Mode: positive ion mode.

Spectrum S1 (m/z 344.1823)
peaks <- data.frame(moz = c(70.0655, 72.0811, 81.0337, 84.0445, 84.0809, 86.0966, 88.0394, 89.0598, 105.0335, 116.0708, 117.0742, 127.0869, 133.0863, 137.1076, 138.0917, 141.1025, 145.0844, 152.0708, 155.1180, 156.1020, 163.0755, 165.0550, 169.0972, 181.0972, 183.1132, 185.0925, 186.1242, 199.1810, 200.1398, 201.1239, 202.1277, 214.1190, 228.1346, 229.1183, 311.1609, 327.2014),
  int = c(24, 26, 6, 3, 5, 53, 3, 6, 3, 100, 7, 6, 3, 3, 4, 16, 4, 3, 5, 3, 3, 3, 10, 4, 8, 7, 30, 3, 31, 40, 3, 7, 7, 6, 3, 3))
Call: [M+H]+ of C15H25N3O6; a weak lead is Asp-Ile-Pro, CCC(C)C(NC(=O)C(N)CC(=O)O)C(=O)N1CCCC1C(=O)O or something close to it. Class: Carboxylic acids and derivatives. Retention 122 s.
Peaks: m/z 229.1183 C10H17N2O4+; m/z 228.1346 C10H18N3O3+; m/z 214.1190 C9H16N3O3+; m/z 201.1239 C9H17N2O3+; m/z 200.1398 C9H18N3O2+; m/z 186.1242 C8H16N3O2+; m/z 185.0925 C8H13N2O3+; m/z 183.1132 C9H15N2O2+; m/z 169.0972 C8H13N2O2+; m/z 155.1180 C8H15N2O+; m/z 141.1025 C7H13N2O+; m/z 127.0869 C6H11N2O+; m/z 116.0708 C5H10NO2+; m/z 89.0598 C4H9O2+; m/z 86.0966 C5H12N+; m/z 84.0809 C5H10N+; m/z 81.0337 C5H5O+; m/z 72.0811 C4H10N+; m/z 70.0655 C4H8N+
Ranked candidates for C15H25N3O6 [M+H]+: Asp-Ile-Pro, CCC(C)C(NC(=O)C(N)CC(=O)O)C(=O)N1CCCC1C(=O)O (0.53); Asp-Leu-Pro, CC(C)CC(NC(=O)C(N)CC(=O)O)C(=O)N1CCCC1C(=O)O (0.05); not listed (0.42)

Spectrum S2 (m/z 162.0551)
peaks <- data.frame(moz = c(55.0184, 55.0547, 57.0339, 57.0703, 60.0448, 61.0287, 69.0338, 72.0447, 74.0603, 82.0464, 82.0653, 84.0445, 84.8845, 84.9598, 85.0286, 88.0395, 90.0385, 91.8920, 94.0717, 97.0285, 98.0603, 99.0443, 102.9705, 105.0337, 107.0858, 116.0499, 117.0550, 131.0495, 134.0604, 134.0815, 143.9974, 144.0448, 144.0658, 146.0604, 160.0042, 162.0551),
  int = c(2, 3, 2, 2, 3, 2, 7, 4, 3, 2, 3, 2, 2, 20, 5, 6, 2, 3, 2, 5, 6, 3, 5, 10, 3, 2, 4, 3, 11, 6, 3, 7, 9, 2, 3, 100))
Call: C9H8NO2+; most likely C9H7NO2 as [M+H]+. No structure assigned. Retention 123 s.

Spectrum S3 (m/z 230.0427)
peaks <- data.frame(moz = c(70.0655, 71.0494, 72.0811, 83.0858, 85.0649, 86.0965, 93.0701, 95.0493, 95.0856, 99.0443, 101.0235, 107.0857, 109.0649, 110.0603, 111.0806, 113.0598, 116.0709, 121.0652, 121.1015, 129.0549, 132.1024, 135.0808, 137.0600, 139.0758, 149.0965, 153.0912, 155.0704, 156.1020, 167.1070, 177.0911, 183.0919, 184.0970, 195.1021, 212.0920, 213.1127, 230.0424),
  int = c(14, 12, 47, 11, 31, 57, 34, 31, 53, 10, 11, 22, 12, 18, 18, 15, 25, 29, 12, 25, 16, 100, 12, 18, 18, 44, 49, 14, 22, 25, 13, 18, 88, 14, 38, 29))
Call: The ion is C10H9NNaO4+. Another ion of the same compound would help confirm this. Much of the strong signal is not assigned to this ion. Retention 123 s.

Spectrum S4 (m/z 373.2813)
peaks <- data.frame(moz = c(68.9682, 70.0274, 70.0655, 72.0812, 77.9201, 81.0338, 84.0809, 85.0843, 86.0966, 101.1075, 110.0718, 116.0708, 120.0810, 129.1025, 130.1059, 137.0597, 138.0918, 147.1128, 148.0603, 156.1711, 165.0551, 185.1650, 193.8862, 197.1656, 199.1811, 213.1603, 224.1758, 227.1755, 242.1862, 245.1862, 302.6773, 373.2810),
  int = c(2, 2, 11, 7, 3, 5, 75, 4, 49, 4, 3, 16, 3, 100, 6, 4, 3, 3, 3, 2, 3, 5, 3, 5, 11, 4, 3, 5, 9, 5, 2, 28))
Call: [M+H]+ of C18H36N4O4; a weak lead is Lys-Ile-Leu, CCC(C)C(NC(=O)C(N)CCCCN)C(=O)NC(CC(C)C)C(=O)O or something close to it. Retention 123 s.
Peaks: m/z 373.2810 precursor; m/z 245.1862 C12H25N2O3+; m/z 242.1862 C12H24N3O2+; m/z 227.1755 C12H23N2O2+; m/z 199.1811 C11H23N2O+; m/z 197.1656 C11H21N2O+; m/z 185.1650 C10H21N2O+; m/z 129.1025 C6H13N2O+; m/z 116.0708 C5H10NO2+; m/z 101.1075 C5H13N2+; m/z 86.0966 C5H12N+; m/z 84.0809 C5H10N+; m/z 81.0338 C5H5O+; m/z 72.0812 C4H10N+; m/z 70.0655 C4H8N+

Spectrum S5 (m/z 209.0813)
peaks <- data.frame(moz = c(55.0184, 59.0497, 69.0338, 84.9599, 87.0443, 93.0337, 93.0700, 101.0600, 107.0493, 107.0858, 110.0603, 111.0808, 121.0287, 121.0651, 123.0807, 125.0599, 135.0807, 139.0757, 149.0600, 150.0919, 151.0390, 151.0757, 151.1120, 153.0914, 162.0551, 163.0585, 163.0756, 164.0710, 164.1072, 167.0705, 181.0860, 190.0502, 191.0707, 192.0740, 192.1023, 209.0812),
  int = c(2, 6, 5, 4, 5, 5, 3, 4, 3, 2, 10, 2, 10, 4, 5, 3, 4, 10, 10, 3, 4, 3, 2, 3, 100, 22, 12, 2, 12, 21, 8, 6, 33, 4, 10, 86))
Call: C11H13O4+; most likely C11H12O4 as [M+H]+. No structure assigned. Retention 124 s.

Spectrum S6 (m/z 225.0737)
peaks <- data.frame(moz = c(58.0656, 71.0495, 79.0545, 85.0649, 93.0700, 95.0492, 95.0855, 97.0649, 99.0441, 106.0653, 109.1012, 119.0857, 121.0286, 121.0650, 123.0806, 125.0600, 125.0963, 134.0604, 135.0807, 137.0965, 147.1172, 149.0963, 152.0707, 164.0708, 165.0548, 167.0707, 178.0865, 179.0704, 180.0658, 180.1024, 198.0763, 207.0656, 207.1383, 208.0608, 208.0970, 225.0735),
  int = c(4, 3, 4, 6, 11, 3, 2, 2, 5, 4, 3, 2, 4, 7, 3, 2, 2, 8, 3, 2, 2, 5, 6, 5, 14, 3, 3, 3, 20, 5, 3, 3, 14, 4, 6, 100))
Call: C9H14NaO5+; most likely C9H14O5 as [M+Na]+. No structure assigned. Retention 125 s.

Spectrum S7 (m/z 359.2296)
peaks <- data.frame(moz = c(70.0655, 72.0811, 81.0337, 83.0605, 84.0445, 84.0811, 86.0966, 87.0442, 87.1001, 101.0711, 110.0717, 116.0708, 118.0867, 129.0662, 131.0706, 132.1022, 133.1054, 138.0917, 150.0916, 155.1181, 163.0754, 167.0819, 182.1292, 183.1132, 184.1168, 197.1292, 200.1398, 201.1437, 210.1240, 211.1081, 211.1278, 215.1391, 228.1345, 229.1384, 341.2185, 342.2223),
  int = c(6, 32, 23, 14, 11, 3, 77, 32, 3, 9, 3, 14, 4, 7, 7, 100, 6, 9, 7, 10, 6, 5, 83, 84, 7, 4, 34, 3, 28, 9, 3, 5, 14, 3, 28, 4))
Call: [M+H]+ of C16H30N4O5; a weak lead is Gln-Val-Leu, CC(C)CC(NC(=O)C(NC(=O)C(N)CCC(N)=O)C(C)C)C(=O)O or something close to it. Retention 125 s.
Peaks: m/z 341.2185 C16H29N4O4+ (loss of H2O); m/z 228.1345 C10H18N3O3+; m/z 215.1391 C10H19N2O3+; m/z 211.1081 C10H15N2O3+; m/z 210.1240 C10H16N3O2+; m/z 200.1398 C9H18N3O2+; m/z 197.1292 C10H17N2O2+; m/z 183.1132 C9H15N2O2+; m/z 182.1292 C9H16N3O+; m/z 167.0819 C8H11N2O2+; m/z 163.0754 C10H11O2+; m/z 155.1181 C8H15N2O+; m/z 150.0916 C9H12NO+; m/z 138.0917 C8H12NO+; m/z 132.1022 C6H14NO2+; m/z 131.0706 C6H11O3+; m/z 129.0662 C5H9N2O2+; m/z 118.0867 C5H12NO2+; m/z 116.0708 C5H10NO2+; m/z 101.0711 C4H9N2O+; m/z 87.0442 C4H7O2+; m/z 86.0966 C5H12N+; m/z 84.0445 C4H6NO+; m/z 83.0605 C4H7N2+; m/z 81.0337 C5H5O+; m/z 72.0811 C4H10N+; m/z 70.0655 C4H8N+
Ranked candidates for C16H30N4O5 [M+H]+: Gln-Val-Leu, CC(C)CC(NC(=O)C(NC(=O)C(N)CCC(N)=O)C(C)C)C(=O)O (0.33); Gln-Val-Ile, CCC(C)C(NC(=O)C(NC(=O)C(N)CCC(N)=O)C(C)C)C(=O)O (0.12); not listed (0.55)

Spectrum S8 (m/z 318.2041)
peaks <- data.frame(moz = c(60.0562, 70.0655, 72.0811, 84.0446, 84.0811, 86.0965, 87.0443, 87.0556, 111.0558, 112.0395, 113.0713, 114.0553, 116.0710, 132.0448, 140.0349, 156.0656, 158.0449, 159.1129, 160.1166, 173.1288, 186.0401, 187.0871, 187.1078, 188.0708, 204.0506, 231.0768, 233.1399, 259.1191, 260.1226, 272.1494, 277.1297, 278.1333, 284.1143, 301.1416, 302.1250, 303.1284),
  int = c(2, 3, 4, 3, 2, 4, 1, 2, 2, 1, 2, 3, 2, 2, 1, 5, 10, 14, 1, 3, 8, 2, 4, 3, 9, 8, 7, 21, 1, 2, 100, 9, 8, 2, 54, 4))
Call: C14H28N3O5+; most likely C14H27N3O5 as [M+H]+. No structure assigned. Much of the strong signal is not assigned to this ion. Retention 125 s.

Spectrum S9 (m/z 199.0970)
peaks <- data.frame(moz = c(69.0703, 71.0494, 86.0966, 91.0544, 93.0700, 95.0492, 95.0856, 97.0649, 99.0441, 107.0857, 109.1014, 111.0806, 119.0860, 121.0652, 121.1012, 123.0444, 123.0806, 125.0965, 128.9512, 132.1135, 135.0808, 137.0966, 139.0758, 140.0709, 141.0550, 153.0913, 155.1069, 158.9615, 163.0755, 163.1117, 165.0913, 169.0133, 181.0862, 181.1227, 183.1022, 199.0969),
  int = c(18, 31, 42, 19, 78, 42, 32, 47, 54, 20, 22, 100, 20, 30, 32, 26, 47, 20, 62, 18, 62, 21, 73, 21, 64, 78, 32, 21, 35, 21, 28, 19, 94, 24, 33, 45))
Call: Precursor loses H2O to 181.0862, CH2O2 to 153.0913, C2H4O2 to 139.0758, CH2O2 + H2O to 135.0808. Fragments with one fitting formula: 155.1069 C9H15O2+, 141.0550 C7H9O3+, 140.0709 C7H10NO2+, 139.0758 C8H11O2+, 137.0966 C9H13O+, 135.0808 C9H11O+, 132.1135 C5H14N3O+, 125.0965 C8H13O+, 123.0806 C8H11O+, 123.0444 C7H7O2+, 121.1012 C9H13+, 121.0652 C8H9O+, 119.0860 C9H11+, 111.0806 C7H11O+, 109.1014 C8H13+, 107.0857 C8H11+, 99.0441 C5H7O2+, 97.0649 C6H9O+, 95.0856 C7H11+, 95.0492 C6H7O+, 93.0700 C7H9+, 91.0544 C7H7+, 71.0494 C4H7O+, 69.0703 C5H9+. No formula scored well. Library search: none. Retention 126 s.

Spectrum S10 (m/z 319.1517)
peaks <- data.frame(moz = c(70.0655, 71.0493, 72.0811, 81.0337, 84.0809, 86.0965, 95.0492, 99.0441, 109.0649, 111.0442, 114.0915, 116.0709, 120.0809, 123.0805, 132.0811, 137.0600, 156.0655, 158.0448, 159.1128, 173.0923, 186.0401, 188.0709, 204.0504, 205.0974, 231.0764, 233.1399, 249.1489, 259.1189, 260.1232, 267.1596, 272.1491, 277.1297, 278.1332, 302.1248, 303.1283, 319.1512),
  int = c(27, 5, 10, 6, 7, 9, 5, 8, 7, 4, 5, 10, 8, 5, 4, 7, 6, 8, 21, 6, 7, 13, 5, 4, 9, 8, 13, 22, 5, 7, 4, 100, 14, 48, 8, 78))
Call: Ion formula probably C14H19N6O3+. This scan alone may not settle the call. Retention 127 s.
Peaks: m/z 319.1512 precursor; m/z 302.1248 C14H16N5O3+ (loss of NH3); m/z 277.1297 C13H17N4O3+ (loss of CH2N2); m/z 259.1189 C13H15N4O2+ (loss of CH4N2O); m/z 233.1399 C12H17N4O+ (loss of C2H2N2O2); m/z 231.0764 C12H11N2O3+ (loss of C2H8N4); m/z 205.0974 C11H13N2O2+; m/z 188.0709 C11H10NO2+; m/z 173.0923 C7H13N2O3+; m/z 159.1128 C7H15N2O2+; m/z 156.0655 C7H10NO3+; m/z 137.0600 C8H9O2+; m/z 123.0805 C8H11O+; m/z 120.0809 C8H10N+; m/z 116.0709 C5H10NO2+; m/z 114.0915 C6H12NO+; m/z 109.0649 C7H9O+; m/z 99.0441 C5H7O2+; m/z 95.0492 C6H7O+; m/z 86.0965 C5H12N+; m/z 84.0809 C5H10N+; m/z 81.0337 C5H5O+; m/z 72.0811 C4H10N+; m/z 71.0493 C4H7O+; m/z 70.0655 C4H8N+

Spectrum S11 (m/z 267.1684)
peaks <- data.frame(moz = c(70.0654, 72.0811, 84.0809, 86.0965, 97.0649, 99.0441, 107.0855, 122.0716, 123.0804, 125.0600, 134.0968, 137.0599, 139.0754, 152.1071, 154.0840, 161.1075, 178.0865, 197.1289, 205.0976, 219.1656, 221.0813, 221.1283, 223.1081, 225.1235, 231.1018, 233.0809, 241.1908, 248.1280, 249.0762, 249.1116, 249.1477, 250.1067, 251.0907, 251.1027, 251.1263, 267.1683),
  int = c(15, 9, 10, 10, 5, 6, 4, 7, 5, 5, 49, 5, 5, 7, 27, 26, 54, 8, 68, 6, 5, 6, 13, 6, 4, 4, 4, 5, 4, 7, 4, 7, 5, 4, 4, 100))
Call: The ion is C12H24N2NaO3+. Retention 127 s.
Peaks: m/z 267.1683 precursor; m/z 197.1289 C10H17N2O2+ (loss of C2H7NaO); m/z 161.1075 C10H13N2+; m/z 154.0840 C6H13NNaO2+; m/z 152.1071 C9H14NO+; m/z 139.0754 C8H11O2+; m/z 137.0599 C8H9O2+; m/z 134.0968 C9H12N+; m/z 125.0600 C7H9O2+; m/z 123.0804 C8H11O+; m/z 107.0855 C8H11+; m/z 99.0441 C5H7O2+; m/z 97.0649 C6H9O+; m/z 86.0965 C5H12N+; m/z 84.0809 C5H10N+; m/z 72.0811 C4H10N+; m/z 70.0654 C4H8N+
Ranked candidates for C12H24N2O3 [M+Na]+: Leucylleucine, CC(C)CC(N)C(=O)NC(CC(C)C)C(=O)O (0.08); H-Ile-Leu-OH, CCC(C)C(N)C(=O)NC(CC(C)C)C(=O)O (0.06); Isoleucylisoleucine, CCC(C)C(N)C(=O)NC(C(=O)O)C(C)CC (0.05); not listed (0.81)

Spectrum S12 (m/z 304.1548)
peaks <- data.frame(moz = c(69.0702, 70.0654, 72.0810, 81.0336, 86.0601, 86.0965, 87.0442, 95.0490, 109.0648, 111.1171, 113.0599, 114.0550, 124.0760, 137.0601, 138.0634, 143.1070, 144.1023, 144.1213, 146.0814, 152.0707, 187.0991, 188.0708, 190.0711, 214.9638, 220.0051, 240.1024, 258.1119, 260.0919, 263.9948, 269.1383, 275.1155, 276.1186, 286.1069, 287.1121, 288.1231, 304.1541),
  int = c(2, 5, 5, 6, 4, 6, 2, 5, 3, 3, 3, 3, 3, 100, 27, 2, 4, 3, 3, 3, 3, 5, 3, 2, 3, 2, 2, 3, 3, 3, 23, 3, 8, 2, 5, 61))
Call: C17H22NO4+; most likely C17H21NO4 as [M+H]+. No structure assigned. Retention 127 s.
Peaks: m/z 304.1541 precursor; m/z 288.1231 C16H18NO4+ (loss of CH4); m/z 275.1155 C15H17NO4+•; m/z 188.0708 C11H10NO2+; m/z 137.0601 C8H9O2+; m/z 95.0490 C6H7O+; m/z 86.0965 C5H12N+; m/z 81.0336 C5H5O+; m/z 72.0810 C4H10N+; m/z 70.0654 C4H8N+

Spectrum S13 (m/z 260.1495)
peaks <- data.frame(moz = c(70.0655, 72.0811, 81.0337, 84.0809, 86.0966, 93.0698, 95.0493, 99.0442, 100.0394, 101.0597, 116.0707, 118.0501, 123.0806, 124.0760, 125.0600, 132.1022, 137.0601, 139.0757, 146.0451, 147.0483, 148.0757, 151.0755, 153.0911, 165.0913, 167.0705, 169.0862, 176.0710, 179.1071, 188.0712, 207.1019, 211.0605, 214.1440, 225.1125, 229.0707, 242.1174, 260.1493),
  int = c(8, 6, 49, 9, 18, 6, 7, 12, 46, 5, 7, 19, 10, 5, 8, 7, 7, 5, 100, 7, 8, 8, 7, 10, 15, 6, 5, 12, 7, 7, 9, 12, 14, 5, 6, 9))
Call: C12H22NO5+; most likely C12H21NO5 as [M+H]+. No structure assigned. Class: Carboxylic acids and derivatives. Retention 127 s.
Peaks: m/z 260.1493 precursor; m/z 225.1125 C12H17O4+ (loss of H2O + NH3); m/z 214.1440 C11H20NO3+ (loss of CH2O2); m/z 207.1019 C12H15O3+ (loss of 2 H2O + NH3); m/z 179.1071 C11H15O2+ (loss of CH7NO3); m/z 176.0710 C10H10NO2+ (loss of C2H12O3); m/z 169.0862 C9H13O3+ (loss of C3H9NO2); m/z 167.0705 C9H11O3+ (loss of C3H11NO2); m/z 165.0913 C10H13O2+ (loss of C2H9NO3); m/z 153.0911 C9H13O2+; m/z 151.0755 C9H11O2+; m/z 148.0757 C9H10NO+; m/z 146.0451 C5H8NO4+; m/z 139.0757 C8H11O2+; m/z 137.0601 C8H9O2+; m/z 132.1022 C6H14NO2+; m/z 125.0600 C7H9O2+; m/z 124.0760 C7H10NO+; m/z 123.0806 C8H11O+; m/z 118.0501 C4H8NO3+; m/z 116.0707 C5H10NO2+; m/z 101.0597 C5H9O2+; m/z 100.0394 C4H6NO2+; m/z 99.0442 C5H7O2+; m/z 95.0493 C6H7O+; m/z 93.0698 C7H9+; m/z 86.0966 C5H12N+; m/z 84.0809 C5H10N+; m/z 81.0337 C5H5O+; m/z 72.0811 C4H10N+; m/z 70.0655 C4H8N+

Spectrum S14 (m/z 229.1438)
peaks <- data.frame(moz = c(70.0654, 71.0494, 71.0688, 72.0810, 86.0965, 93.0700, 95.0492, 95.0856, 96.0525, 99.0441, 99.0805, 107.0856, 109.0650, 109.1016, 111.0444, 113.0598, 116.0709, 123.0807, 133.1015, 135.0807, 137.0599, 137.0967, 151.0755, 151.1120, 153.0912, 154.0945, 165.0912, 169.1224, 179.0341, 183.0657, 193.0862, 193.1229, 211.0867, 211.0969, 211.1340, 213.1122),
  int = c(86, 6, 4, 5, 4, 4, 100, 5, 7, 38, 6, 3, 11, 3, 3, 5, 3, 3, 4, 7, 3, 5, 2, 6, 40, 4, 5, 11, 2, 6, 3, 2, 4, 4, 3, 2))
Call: Precursor loses C2H4O2 to 169.1224. Fragments with one fitting formula: 169.1224 C10H17O2+, 151.1120 C10H15O+, 137.0967 C9H13O+, 113.0598 C6H9O2+, 109.0650 C7H9O+, 99.0805 C6H11O+, 99.0441 C5H7O2+, 95.0492 C6H7O+, 71.0494 C4H7O+, 70.0654 C4H8N+. No formula scored well. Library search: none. Retention 128 s.

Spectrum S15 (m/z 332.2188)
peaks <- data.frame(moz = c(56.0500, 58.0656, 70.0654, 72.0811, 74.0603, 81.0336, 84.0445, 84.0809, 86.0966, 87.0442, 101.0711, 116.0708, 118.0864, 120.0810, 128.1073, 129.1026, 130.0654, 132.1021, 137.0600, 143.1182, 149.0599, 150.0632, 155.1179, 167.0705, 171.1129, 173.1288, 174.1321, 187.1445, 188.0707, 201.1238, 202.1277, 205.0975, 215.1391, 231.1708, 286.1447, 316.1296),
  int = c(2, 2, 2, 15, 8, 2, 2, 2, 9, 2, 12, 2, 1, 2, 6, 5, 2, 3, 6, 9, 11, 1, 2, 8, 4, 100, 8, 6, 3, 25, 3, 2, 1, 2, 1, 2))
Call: C15H30N3O5+; most likely C15H29N3O5 as [M+H]+. No structure assigned. Retention 129 s.
Peaks: m/z 201.1238 C9H17N2O3+; m/z 187.1445 C9H19N2O2+; m/z 173.1288 C8H17N2O2+; m/z 167.0705 C9H11O3+; m/z 149.0599 C9H9O2+; m/z 143.1182 C7H15N2O+; m/z 137.0600 C8H9O2+; m/z 129.1026 C6H13N2O+; m/z 128.1073 C7H14NO+; m/z 101.0711 C4H9N2O+; m/z 86.0966 C5H12N+; m/z 74.0603 C3H8NO+; m/z 72.0811 C4H10N+
Ranked candidates for C15H29N3O5 [M+H]+: Thr-Val-Leu, CC(C)CC(NC(=O)C(NC(=O)C(N)C(C)O)C(C)C)C(=O)O (0.20); Thr-Val-Ile, CCC(C)C(NC(=O)C(NC(=O)C(N)C(C)O)C(C)C)C(=O)O (0.14); not listed (0.66)

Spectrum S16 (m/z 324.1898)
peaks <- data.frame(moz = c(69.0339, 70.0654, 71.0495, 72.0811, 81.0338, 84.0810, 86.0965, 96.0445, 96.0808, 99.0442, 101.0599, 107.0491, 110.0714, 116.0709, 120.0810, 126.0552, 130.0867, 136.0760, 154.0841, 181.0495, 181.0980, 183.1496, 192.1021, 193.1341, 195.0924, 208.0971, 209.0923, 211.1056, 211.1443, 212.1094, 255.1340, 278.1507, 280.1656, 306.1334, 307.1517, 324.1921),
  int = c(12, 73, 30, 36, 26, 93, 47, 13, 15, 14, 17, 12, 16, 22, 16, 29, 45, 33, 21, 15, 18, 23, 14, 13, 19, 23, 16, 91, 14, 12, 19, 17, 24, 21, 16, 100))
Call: Fragments with one fitting formula: 130.0867 C6H12NO2+, 126.0552 C6H8NO2+, 120.0810 C8H10N+, 116.0709 C5H10NO2+, 110.0714 C5H8N3+, 107.0491 C7H7O+, 101.0599 C5H9O2+, 99.0442 C5H7O2+, 96.0808 C6H10N+, 96.0445 C5H6NO+, 86.0965 C5H12N+, 84.0810 C5H10N+, 81.0338 C5H5O+, 72.0811 C4H10N+, 71.0495 C4H7O+, 70.0654 C4H8N+, 69.0339 C4H5O+. No formula scored well. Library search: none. Retention 129 s.

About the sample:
Organism or sample type: Homo sapiens
MS platform: Q Exactive
Study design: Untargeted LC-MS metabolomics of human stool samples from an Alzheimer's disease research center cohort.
Sample: material: stool
Project: U19 Stanford ADRC Samples
Keywords: metabolomics, stool samples
